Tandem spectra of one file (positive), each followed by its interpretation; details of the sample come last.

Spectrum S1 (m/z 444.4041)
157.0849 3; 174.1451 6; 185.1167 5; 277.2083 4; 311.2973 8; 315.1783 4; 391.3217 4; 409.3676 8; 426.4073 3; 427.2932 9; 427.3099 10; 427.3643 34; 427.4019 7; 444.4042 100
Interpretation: Best ion formula, uncertain: C26H54NO4+. It comes off at 4.6 min.

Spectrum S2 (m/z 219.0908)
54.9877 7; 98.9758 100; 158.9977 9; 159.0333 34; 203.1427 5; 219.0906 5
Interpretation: Reads as metal adduct ion. It comes off at 5.2 min.

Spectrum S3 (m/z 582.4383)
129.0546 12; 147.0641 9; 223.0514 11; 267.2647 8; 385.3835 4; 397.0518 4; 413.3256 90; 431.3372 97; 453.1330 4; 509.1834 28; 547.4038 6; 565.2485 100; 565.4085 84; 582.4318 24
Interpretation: Best ion formula, uncertain: C33H60NO7+. It comes off at 4.7 min.
Fragment ions: 129.0546 C6H9O3+ | 385.3835 C28H49+ (C5H11NO7 lost) | 413.3256 C24H45O5+ (C9H15NO2 lost) | 431.3372 C24H47O6+ (C9H13NO lost) | 565.4085 C33H57O7+ (NH3 lost) | 582.4318 C33H60NO7+ (precursor)

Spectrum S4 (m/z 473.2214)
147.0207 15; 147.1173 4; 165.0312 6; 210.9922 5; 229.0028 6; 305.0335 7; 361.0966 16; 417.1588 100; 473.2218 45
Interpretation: Neutral losses: C4H8 to 417.1588. Formula candidates: C23H39O6P2+ (score 0.31, explains 97%). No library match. It comes off at 4.6 min.

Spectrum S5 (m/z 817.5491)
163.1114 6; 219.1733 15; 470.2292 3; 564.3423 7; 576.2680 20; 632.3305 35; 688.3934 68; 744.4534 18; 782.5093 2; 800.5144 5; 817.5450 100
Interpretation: Best ion formula, uncertain: C48H73N4O7+. A better scan would help confirm this. It comes off at 5.1 min.
Fragment ions: 163.1114 C11H15O+ | 470.2292 C25H32N3O6+ | 564.3423 C33H46N3O5+ | 576.2680 C32H38N3O7+ | 632.3305 C36H46N3O7+ (C12H27N lost) | 688.3934 C40H54N3O7+ (C8H19N lost) | 817.5450 C48H73N4O7+ (precursor)

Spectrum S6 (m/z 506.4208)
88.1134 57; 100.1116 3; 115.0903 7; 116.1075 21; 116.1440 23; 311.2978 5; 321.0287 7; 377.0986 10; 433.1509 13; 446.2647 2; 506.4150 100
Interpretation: By mass alone: 116.1440 C7H18N+, 116.1075 C6H14NO+, 100.1116 C6H14N+. No confident formula. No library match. It comes off at 4.1 min.

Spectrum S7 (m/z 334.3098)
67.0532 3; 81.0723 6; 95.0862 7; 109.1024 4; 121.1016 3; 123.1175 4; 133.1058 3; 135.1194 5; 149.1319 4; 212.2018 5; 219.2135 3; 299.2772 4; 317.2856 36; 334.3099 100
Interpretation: Ion formula C22H40NO+; adduct and structure open. A better scan would help confirm this. It comes off at 3.2 min.
Fragment ions: 95.0862 C7H11+ | 121.1016 C9H13+ | 123.1175 C9H15+ | 149.1319 C11H17+ (C11H23NO lost) | 212.2018 C13H26NO+ (C9H14 lost) | 317.2856 C22H37O+ (NH3 lost) | 334.3099 C22H40NO+ (precursor)

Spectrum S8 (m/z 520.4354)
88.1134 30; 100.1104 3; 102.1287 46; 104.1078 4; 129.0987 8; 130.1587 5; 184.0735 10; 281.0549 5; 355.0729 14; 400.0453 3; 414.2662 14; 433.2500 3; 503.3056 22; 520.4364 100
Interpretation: By mass alone: 130.1587 C8H20N+, 104.1078 C5H14NO+, 102.1287 C6H16N+. No confident formula. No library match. It comes off at 4.9 min.

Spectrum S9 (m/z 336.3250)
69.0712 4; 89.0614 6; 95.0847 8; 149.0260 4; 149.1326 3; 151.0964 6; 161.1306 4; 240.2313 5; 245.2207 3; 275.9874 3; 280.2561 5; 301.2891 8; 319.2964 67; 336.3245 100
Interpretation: Best ion formula, uncertain: C22H42NO+. A better scan would help confirm this. It comes off at 4.0 min.

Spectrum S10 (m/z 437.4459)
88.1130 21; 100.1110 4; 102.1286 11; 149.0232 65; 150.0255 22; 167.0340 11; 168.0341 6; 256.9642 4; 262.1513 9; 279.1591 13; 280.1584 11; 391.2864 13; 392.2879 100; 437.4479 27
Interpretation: By mass alone: 102.1286 C6H16N+, 88.1130 C5H14N+. No confident formula. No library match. It comes off at 3.8 min.

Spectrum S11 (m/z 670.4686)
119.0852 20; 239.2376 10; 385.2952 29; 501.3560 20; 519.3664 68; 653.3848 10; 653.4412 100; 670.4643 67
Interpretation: Best ion formula, uncertain: C40H64NO7+. It comes off at 5.1 min.
Fragment ions: 119.0852 C9H11+ | 239.2376 C16H31O+ | 385.2952 C22H41O5+ | 501.3560 C31H49O5+ (C9H15NO2 lost) | 519.3664 C31H51O6+ (C9H13NO lost) | 653.4412 C40H61O7+ (NH3 lost) | 670.4643 C40H64NO7+ (precursor)

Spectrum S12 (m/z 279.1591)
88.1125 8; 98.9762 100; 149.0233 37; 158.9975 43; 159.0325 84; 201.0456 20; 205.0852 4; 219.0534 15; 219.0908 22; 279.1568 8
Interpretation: Best ion formula, uncertain: C16H23O4+. Possibly formed in the source. Some main peaks are unassigned, so the spectrum may be mixed. It comes off at 5.0 min.

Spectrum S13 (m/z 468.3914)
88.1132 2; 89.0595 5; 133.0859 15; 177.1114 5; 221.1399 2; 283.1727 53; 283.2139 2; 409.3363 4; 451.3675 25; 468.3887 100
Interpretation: Best ion formula, uncertain: C24H54NO7+. The call may need more than this one scan. It comes off at 5.3 min.

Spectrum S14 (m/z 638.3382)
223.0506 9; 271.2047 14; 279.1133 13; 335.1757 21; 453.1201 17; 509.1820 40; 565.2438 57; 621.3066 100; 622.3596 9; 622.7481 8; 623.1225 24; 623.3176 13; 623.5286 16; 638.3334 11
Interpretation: Best ion formula, uncertain: C33H54NO7P2+. Another ion of the same compound would help confirm this. It comes off at 4.7 min.

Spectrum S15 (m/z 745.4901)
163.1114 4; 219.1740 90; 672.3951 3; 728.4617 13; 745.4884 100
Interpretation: [M+NH4]+ of C44H61N3O6; best candidate, uncertain: CC(C)(C)c1cc(Cn2c(=O)n(Cc3cc(C(C)(C)C)c(O)c(C(C)(C)C)c3)c(=O)n(Cc3cc(C(C)(C)C)c(O)c(C(C)(C)C)c3)c2=O)ccc1O. Class: Benzene and substituted derivatives. It comes off at 4.3 min.
Candidates for C44H61N3O6 [M+NH4]+, with the chance of each: 67% CC(C)(C)c1cc(Cn2c(=O)n(Cc3cc(C(C)(C)C)c(O)c(C(C)(C)C)c3)c(=O)n(Cc3cc(C(C)(C)C)c(O)c(C(C)(C)C)c3)c2=O)ccc1O | 33% other
Fragment ions: 163.1114 C11H15O+ | 219.1740 C15H23O+ | 728.4617 C44H62N3O6+ (NH3 lost) | 745.4884 C44H65N4O6+ (precursor)

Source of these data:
Species: Rattus norvegicus
Strain: high capacity runner (HCR)
Sex: Male
Material: plasma
Method: RP LC-QTOF
Time: 126 week of age
Treatment: untrained control
Dataset: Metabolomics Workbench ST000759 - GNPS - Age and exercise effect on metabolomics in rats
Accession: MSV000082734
